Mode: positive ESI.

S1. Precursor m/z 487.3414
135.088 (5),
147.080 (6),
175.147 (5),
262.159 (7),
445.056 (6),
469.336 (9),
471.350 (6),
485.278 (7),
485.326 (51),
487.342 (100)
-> Ranked ion formulas (unconfirmed): C30H47O5+ (score 0.24, explains 47%). Eluted at 9.4 min.

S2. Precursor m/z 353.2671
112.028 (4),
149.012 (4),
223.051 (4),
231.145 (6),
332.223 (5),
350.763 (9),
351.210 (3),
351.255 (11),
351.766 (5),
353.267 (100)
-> Composition C21H37O4+; not identified further. A better scan would help confirm this. Eluted at 9.4 min.

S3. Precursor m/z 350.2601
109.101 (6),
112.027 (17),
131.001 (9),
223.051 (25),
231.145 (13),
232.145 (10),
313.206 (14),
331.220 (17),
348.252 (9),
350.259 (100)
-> Small ions: 109.101 C8H13+. Eluted at 9.4 min.

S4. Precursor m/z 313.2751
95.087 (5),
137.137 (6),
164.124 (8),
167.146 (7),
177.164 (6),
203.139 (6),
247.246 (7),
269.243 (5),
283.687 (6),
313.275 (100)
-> Best ion formula, uncertain: C19H37O3+. A better scan would help confirm this. Eluted at 9.4 min.

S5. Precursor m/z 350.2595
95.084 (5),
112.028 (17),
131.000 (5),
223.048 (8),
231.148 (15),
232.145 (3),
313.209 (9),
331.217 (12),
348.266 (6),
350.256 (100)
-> No annotation. Eluted at 9.4 min.

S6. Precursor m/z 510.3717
121.101 (4),
135.118 (7) "C10H15+",
142.027 (100) "C2H9NO4P+",
147.121 (3),
161.134 (4),
259.247 (3),
369.352 (23) "C27H45+",
370.353 (7),
507.372 (4),
510.370 (4) "C29H53NO4P+ (precursor)"
-> Likely CC(C)CCCC(C)C1CCC2C3CC=C4CC(OP(=O)(O)OCCN)CCC4(C)C3CCC12C or a close isomer (C29H52NO4P, [M+H]+). Likely class: Steroids and steroid derivatives. Confidence 0.75. Eluted at 9.4 min.
Candidates for C29H52NO4P [M+H]+, with the chance of each: CC(C)CCCC(C)C1CCC2C3CC=C4CC(OP(=O)(O)OCCN)CCC4(C)C3CCC12C 35%; something else 65%

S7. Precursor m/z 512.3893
81.068 (3),
142.027 (100) "C2H9NO4P+",
161.134 (4),
331.216 (3),
350.260 (9),
350.760 (5),
369.350 (18) "C27H45+",
370.355 (6),
509.318 (5),
510.383 (3)
-> Ion C29H55NO4P+, likely [M+H]+ of C29H54NO4P; structure open. Likely class: Steroids and steroid derivatives. Confidence 0.77. Eluted at 9.5 min.
Candidates for C29H54NO4P [M+H]+, with the chance of each: CC(C)CCCC(C)C1CCC2C3CCC4CC(OP(=O)(O)OCCN)CCC4(C)C3CCC12C (in silico) 16%; something else 84%

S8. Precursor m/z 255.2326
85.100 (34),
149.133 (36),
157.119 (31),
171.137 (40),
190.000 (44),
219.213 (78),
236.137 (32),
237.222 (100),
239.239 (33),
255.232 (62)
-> Composition C16H31O2+; not identified further. Eluted at 9.5 min.

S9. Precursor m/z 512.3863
106.063 (5),
142.027 (100) "C2H9NO4P+",
161.133 (4),
255.234 (4),
350.264 (7),
369.356 (16),
370.355 (5),
509.326 (7),
510.306 (4),
512.389 (9) "C29H55NO4P+ (precursor)"
-> Ion C29H55NO4P+, likely [M+H]+ of C29H54NO4P; structure open. Likely class: Steroids and steroid derivatives. Confidence 0.77. Eluted at 9.5 min.
Candidates for C29H54NO4P [M+H]+, with the chance of each: CC(C)CCCC(C)C1CCC2C3CCC4CC(OP(=O)(O)OCCN)CCC4(C)C3CCC12C (in silico) 16%; something else 84%

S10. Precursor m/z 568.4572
123.116 (7) "C9H15+",
311.295 (9) "C20H39O2+",
312.298 (2),
328.320 (1) "C20H42NO2+",
350.270 (1) "C21H36NO3+",
368.353 (30) "C23H46NO2+",
369.354 (9),
535.354 (1),
565.269 (1),
568.457 (100) "C33H62NO6+ (precursor)"
-> Best ion formula, uncertain: C33H62NO6+. A better scan would help confirm this. Confidence 0.71. Eluted at 9.5 min.

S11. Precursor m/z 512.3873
109.101 (6) "C8H13+",
112.027 (4),
142.027 (100) "C2H9NO4P+",
147.115 (5),
350.260 (15),
350.763 (7),
369.351 (20) "C27H45+",
509.309 (10),
510.318 (6),
512.391 (10) "C29H55NO4P+ (precursor)"
-> Ion C29H55NO4P+, likely [M+H]+ of C29H54NO4P; structure open. Likely class: Steroids and steroid derivatives. A better scan would help confirm this. Confidence 0.76. Eluted at 9.5 min.
Candidates for C29H54NO4P [M+H]+, with the chance of each: CC(C)CCCC(C)C1CCC2C3CCC4CC(OP(=O)(O)OCCN)CCC4(C)C3CCC12C (in silico) 12%; something else 88%

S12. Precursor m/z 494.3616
147.114 (6),
155.010 (11) "C3H8O5P+",
322.348 (62) "C22H44N+",
323.355 (9),
340.361 (9) "C22H46NO+",
475.377 (6),
476.350 (11) "C25H51NO5P+",
491.372 (12),
492.377 (11),
494.359 (100) "C25H53NO6P+ (precursor)"
-> Likely the lipid LPE O-20:1 (C25H52NO6P, [M+H]+). Confidence 0.75. Eluted at 9.5 min.

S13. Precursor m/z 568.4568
123.117 (9) "C9H15+",
128.107 (2) "C7H14NO+",
311.296 (12) "C20H39O2+",
312.298 (3),
368.353 (33) "C23H46NO2+",
369.353 (7),
370.358 (1),
394.370 (2) "C25H48NO2+",
395.365 (1),
568.456 (100) "C33H62NO6+ (precursor)"
-> Ion C33H62NO6+, likely [M+H]+ of C33H61NO6; structure open. Confidence 0.82. Eluted at 9.5 min.
Candidates for C33H61NO6 [M+H]+, with the chance of each: CCCCCCCCCCCCCCCCCC(=O)OCCN1C(C)(C)CC(OC(=O)CCC(=O)O)CC1(C)C (in silico) 21%; something else 79%

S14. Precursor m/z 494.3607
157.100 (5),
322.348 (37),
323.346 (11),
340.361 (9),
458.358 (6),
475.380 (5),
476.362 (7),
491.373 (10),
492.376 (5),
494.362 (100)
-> Best ion formula, uncertain: C25H53NO6P+. Eluted at 9.5 min.

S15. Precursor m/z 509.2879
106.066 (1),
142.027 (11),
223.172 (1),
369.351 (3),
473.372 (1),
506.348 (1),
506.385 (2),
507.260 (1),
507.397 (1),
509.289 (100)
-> Best ion formula, uncertain: C29H42NaO6+. A better scan would help confirm this. Eluted at 9.6 min.

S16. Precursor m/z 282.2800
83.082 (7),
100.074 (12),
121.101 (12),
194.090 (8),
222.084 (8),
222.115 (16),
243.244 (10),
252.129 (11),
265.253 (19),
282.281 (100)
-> Composition C18H36NO+; not identified further. Eluted at 9.6 min.

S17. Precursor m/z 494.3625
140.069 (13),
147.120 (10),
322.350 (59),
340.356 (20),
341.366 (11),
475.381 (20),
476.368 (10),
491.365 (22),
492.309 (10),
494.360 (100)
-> Composition C25H53NO6P+; not identified further. A better scan would help confirm this. Eluted at 9.6 min.

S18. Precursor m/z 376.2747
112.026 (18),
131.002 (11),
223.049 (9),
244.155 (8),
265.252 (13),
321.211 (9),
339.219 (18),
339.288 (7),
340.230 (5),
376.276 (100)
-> No confident match or formula. Eluted at 9.7 min.

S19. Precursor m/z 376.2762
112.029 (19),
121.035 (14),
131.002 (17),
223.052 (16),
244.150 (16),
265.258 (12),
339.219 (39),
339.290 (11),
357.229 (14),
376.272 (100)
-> No annotation. Eluted at 9.7 min.

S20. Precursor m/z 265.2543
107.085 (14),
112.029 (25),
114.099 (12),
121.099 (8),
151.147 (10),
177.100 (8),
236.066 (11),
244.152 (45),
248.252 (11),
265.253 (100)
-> Composition C18H33O+; not identified further. A better scan would help confirm this. Eluted at 9.7 min.

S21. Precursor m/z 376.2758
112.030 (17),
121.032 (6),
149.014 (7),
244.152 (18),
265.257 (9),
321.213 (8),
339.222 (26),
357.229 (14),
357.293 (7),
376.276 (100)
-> No confident match or formula. Eluted at 9.7 min.

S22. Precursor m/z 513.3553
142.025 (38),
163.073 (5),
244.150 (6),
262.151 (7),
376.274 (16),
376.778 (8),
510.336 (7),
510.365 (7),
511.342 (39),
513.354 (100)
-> Best ion formula, uncertain: C30H50NaO5+. Eluted at 9.7 min.

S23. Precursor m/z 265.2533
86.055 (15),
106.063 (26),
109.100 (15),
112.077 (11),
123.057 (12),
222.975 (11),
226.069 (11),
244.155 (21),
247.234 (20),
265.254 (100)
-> Composition C18H33O+; not identified further. A better scan would help confirm this. Some main peaks are unassigned, so the spectrum may be mixed. Eluted at 9.7 min.

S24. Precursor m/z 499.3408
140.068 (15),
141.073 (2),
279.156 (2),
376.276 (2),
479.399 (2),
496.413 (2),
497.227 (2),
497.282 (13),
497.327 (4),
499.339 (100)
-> Unknown. Eluted at 9.8 min.

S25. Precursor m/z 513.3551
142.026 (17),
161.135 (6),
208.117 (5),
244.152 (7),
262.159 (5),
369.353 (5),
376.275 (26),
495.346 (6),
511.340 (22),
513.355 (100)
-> Best ion formula, uncertain: C30H50NaO5+. Eluted at 9.8 min.

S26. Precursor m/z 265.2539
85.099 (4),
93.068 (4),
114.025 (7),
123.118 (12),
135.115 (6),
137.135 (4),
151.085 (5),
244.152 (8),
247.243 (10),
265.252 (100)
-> Best ion formula, uncertain: C18H33O+. May be an in-source fragment. Eluted at 9.8 min.

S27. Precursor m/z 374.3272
112.027 (29),
121.103 (21) "C9H13+",
135.117 (27) "C10H15+",
223.052 (23),
247.242 (36) "C18H31+",
265.254 (100) "C18H33O+",
321.211 (22),
339.220 (75),
339.289 (44) "C21H39O3+",
357.299 (73) "C21H41O4+"
-> Likely the lipid MG 18:1 (C21H40O4, [M+NH4]+). Confidence 0.89. Eluted at 9.8 min.

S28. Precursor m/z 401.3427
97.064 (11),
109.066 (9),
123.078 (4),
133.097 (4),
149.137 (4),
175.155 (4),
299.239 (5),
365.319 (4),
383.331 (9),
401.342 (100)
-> Composition C27H45O2+; not identified further. Eluted at 9.8 min.

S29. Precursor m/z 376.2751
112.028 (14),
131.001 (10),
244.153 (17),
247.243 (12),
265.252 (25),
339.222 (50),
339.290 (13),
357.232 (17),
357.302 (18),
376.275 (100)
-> No annotation. Eluted at 9.8 min.

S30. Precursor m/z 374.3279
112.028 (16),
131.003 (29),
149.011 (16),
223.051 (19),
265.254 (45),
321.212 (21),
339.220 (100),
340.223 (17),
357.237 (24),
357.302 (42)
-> Composition C21H44NO4+; not identified further. Some main peaks are unassigned, so the spectrum may be mixed. Eluted at 9.8 min.

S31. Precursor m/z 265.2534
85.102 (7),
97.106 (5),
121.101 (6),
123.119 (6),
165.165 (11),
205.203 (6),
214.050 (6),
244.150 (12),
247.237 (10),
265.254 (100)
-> Best ion formula, uncertain: C18H33O+. May be an in-source fragment. Eluted at 9.8 min.

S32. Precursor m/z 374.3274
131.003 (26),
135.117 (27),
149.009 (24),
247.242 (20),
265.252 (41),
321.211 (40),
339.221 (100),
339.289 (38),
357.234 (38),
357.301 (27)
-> Composition C21H44NO4+; not identified further. Some main peaks are unassigned, so the spectrum may be mixed. Eluted at 9.9 min.

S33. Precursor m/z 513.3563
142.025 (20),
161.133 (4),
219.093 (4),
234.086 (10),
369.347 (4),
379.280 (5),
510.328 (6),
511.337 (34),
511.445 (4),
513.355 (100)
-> Best ion formula, uncertain: C30H50NaO5+. Eluted at 9.9 min.

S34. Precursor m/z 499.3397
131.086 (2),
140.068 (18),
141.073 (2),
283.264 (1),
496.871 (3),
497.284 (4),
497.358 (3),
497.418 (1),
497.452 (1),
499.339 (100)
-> Best ion formula, uncertain: C29H48NaO5+. The call may need more than this one scan. Eluted at 9.9 min.

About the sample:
Organism: Mus musculus
Mass spectrometer: maXis
Preparation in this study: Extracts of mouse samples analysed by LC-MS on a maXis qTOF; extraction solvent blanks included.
Genotype: Cd8a knockout
Model: MUP-uPA
Data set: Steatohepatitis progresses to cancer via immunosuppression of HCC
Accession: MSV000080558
